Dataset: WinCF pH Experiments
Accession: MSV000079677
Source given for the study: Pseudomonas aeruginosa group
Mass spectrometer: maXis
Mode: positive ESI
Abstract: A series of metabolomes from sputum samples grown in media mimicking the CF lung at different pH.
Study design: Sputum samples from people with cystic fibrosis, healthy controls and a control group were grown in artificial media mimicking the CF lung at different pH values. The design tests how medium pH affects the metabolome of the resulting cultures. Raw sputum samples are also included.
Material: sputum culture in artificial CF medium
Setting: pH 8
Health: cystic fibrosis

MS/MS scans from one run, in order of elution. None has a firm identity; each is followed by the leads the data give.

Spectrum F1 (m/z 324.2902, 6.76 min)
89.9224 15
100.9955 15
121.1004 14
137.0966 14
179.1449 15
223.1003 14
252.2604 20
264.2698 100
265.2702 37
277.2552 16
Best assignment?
Tentative composition C20H38NO2+. Some main peaks are unassigned, so the spectrum may be mixed.

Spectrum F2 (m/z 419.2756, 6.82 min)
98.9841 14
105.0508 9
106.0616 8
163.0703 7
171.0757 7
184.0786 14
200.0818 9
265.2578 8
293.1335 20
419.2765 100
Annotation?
Tentative composition C23H40NaO5+. Another ion of the same compound would help confirm this.

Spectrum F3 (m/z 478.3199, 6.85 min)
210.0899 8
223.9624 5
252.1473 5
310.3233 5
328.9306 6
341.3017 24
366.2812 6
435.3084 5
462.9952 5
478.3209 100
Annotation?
Unassigned.

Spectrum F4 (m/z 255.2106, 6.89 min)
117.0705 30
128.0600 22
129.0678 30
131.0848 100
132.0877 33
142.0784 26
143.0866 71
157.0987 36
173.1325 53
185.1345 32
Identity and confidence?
Tentative composition C19H27+.

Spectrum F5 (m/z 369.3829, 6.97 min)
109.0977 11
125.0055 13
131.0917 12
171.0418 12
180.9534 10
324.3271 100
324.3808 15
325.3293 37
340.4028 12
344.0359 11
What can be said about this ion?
Tentative composition C23H49N2O+. Some main peaks are unassigned, so the spectrum may be mixed.

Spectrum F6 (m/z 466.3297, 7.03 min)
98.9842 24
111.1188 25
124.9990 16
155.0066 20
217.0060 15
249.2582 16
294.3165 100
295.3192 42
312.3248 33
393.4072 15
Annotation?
Tentative composition C23H49NO6P+.

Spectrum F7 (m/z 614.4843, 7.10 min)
133.0855 100 C6H13O3+
134.0911 12
177.1111 44 C8H17O4+
221.1405 15 C13H19NO2+•
239.1597 13
270.3102 12
283.1723 11
299.2629 18
415.2574 16
416.2529 13
Which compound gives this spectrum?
Ion C31H68NO10+, likely [M+NH4]+ of C31H64O10; structure open.
Possible structures for C31H64O10 [M+NH4]+ (probability): CCCCCCCCCCCCCOCCOCCOCCOCCOCCOCCOCCOCCOCCO 20% | CC(C)CCCCCCCCCCOCCOCCOCCOCCOCCOCCOCCOCCOCCO 5% | CCCCCCCCCCC(C)COCCOCCOCCOCCOCCOCCOCCOCCOCCO 3% | CCCCCCCOCCOCCOCCOCCOCCOCCOCCOCCOCCOCCCCCC 3% | CCCCCCCCOCCOCCOCCOCCOCCOCCOCCOCCOCCOCC(C)CC 3% | none of these 66%

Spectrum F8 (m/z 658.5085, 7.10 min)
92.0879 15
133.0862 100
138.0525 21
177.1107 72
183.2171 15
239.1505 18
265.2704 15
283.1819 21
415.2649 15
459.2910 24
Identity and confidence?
Ion C33H72NO11+, likely [M+NH4]+ of C33H68O11; structure open.

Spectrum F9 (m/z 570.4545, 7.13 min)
107.0750 3
133.0864 27 C6H13O3+
177.1127 11 C8H17O4+
221.1304 4
270.3145 100 C18H40N+
271.3178 24
286.3087 4 C18H40NO+
299.2596 4
321.2329 5
371.2238 10
Which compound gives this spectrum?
Tentative composition C29H64NO9+. A better scan would help confirm this.

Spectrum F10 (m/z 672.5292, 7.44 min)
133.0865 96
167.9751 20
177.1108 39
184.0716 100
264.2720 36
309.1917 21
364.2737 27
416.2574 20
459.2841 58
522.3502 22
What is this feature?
Fragments with one fitting formula: 133.0865 C6H13O3+.

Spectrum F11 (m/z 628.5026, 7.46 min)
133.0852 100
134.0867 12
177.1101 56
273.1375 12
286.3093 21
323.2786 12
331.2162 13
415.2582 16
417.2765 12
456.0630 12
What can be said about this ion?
Tentative composition C32H70NO10+. A better scan would help confirm this.

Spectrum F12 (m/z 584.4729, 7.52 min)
133.0850 100 C6H13O3+
134.0867 22
155.0065 12
177.1148 38 C11H15NO+•
178.1158 20
221.1481 13
270.3124 14
283.1740 17 C12H27O7+
328.2010 16
371.2234 28
Annotation?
Tentative composition C30H66NO9+.

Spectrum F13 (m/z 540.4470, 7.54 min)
133.0632 11
133.0862 100
135.1071 16
165.1200 11
177.1123 29
178.1173 10
190.0602 11
221.1393 14
272.0998 14
327.1995 14 C14H31O8+
What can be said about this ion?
Ion C28H62NO8+, likely [M+NH4]+ of C28H58O8; structure open.
Possible structures for C28H58O8 [M+NH4]+ (probability): CCCCCCCCCCCCCCOCCOCCOCCOCCOCCOCCOCCO 44% | CCCCCCCCCCOCCOCCOCCOCCOCCOCCOCCOCCCC 4% | none of these 52%

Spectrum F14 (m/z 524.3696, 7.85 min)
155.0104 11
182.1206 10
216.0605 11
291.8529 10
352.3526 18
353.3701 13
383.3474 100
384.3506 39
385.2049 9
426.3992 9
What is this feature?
Ion formula C26H55NO7P+; adduct and structure open. A better scan would help confirm this.

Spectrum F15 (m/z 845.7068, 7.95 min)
99.9037 5
104.1033 4
184.0718 100 C9H12O4+•
185.0773 11
186.0766 11
361.2723 5 C23H37O3+
661.6121 7
662.6395 4
788.6263 5
794.5976 5
Best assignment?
Tentatively the lipid PC O-40:2 (C48H94NO7P, [M+NH4]+). A better scan would help confirm this.

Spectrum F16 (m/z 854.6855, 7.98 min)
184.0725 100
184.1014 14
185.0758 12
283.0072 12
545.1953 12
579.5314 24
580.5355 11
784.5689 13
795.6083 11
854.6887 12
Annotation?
Tentative composition C49H94N2O7P+.

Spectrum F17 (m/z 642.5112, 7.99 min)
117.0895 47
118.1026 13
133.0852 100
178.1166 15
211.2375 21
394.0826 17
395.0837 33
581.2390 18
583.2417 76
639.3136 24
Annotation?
Tentative composition C33H72NO10+. A better scan would help confirm this. Some main peaks are unassigned, so the spectrum may be mixed.

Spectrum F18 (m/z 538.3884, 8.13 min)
104.1061 19 C5H14NO+
123.1158 8 C9H15+
138.1039 7
174.1440 7
184.0739 7 C5H15NO4P+
216.0609 8
323.3311 7 C22H43O+
341.3430 7 C22H45O2+
397.3663 100 C25H49O3+
398.3719 32
What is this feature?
Tentative composition C27H57NO7P+. Class: Glycerophospholipids.

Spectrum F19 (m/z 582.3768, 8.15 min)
112.1212 13
133.0910 14
155.0124 18
173.0229 23
237.2118 13
260.0540 13
358.1286 13
397.3694 100 C25H49O3+
398.3726 37
410.3616 25 C25H48NO3+
Annotation?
Tentative composition C28H57NO9P+. Class: Glycerophospholipids.

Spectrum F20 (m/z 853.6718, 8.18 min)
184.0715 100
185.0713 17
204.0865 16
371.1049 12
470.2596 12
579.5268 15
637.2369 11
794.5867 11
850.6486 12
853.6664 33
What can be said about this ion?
Tentative composition C47H95N2NaO7P+. Another ion of the same compound would help confirm this.

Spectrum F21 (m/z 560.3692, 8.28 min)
120.9761 15
145.9978 22 C2H6NNaO3P+
165.1223 19
195.0051 24
292.2651 30 C19H34NO+
397.3727 17
499.3186 17 C25H49NaO6P+ (C2H7NO lost)
517.3264 100 C25H51NaO7P+ (C2H5N lost)
517.7440 18
518.3223 49 C24H50NNaO7P+ (C3H6 lost)
Identity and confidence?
Tentatively the lipid LPE 22:0 (C27H56NO7P, [M+Na]+).

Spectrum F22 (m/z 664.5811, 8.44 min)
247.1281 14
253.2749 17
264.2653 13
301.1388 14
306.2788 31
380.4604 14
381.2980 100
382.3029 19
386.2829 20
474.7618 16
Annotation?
Tentative composition C39H79NNaO5+. Another ion of the same compound would help confirm this.

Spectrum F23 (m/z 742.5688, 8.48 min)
164.0161 6
184.0725 100 C5H15NO4P+
185.0773 9
204.0850 7
599.5023 7 C39H67O4+
600.4892 8
603.5261 14
605.5654 9
682.4714 12
683.4747 8
Identity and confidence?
Tentative composition C42H81NO7P+. A better scan would help confirm this.

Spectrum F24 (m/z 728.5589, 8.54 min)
135.1173 10 C10H15+
146.9789 11
184.0730 100 C5H15NO4P+
185.0760 15
337.2738 34 C21H37O3+
338.2820 13
339.2894 25 C21H39O3+
441.3138 9 C25H46O4P+
542.4894 11
587.5440 16
What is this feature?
Tentative composition C41H79NO7P+. Class: Glycerophospholipids.

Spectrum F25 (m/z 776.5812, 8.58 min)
98.9840 4 H4O4P+
146.9795 8
184.0729 100 C5H15NO4P+
185.0734 10
575.5079 5
597.4762 11
758.5476 5
773.5255 6
773.6339 5
774.6393 6
What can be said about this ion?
Likely the lipid PC O-34:2;O2 (C42H82NO9P, [M+H]+).

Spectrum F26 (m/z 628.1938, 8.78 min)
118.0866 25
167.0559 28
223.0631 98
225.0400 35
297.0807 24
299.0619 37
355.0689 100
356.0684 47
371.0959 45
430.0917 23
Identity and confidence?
Likely siloxane background ion. A better scan would help confirm this.

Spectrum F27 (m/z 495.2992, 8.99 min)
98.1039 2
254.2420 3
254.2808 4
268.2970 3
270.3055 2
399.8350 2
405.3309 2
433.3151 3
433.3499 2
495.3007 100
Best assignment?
Ion formula C29H45NaO3P+; adduct and structure open. Another ion of the same compound would help confirm this.

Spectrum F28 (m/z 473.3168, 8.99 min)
249.0644 7
250.0691 6
305.1294 48 C17H22O3P+
305.1734 5
306.1305 13
361.1925 100 C21H30O3P+
362.1919 28
362.2443 5
363.1980 6
417.2579 14
Which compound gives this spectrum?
Ion C29H46O3P+, likely [M+H]+ of C29H45O3P; structure open. A better scan would help confirm this.
Possible structures for C29H45O3P [M+H]+ (probability): bis(2,4-ditert-butylphenyl) methyl phosphite, COP(Oc1ccc(C(C)(C)C)cc1C(C)(C)C)Oc1ccc(C(C)(C)C)cc1C(C)(C)C 24% | CC(C)(C)c1ccc(OP(C)(=O)Oc2ccc(C(C)(C)C)cc2C(C)(C)C)c(C(C)(C)C)c1 7% | Cc1cc(C(C)(C)C)c(OP(O)Oc2ccc(C(C)(C)C)cc2C(C)(C)C)c(C(C)(C)C)c1 3% | none of these 66%

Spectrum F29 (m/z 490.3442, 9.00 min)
303.0078 4
305.1274 24 C19H17N2O2+
361.1918 100 C23H25N2O2+
362.1930 34
363.2035 8
417.2552 50 C27H33N2O2+ (C4H11N lost)
418.2584 13
473.3132 4
474.3148 3
Best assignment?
Tentative composition C31H44N3O2+. A better scan would help confirm this.

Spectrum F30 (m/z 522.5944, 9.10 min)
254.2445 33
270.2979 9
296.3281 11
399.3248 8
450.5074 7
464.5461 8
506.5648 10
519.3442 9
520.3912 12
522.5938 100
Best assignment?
Tentative composition C36H76N+. A better scan would help confirm this.
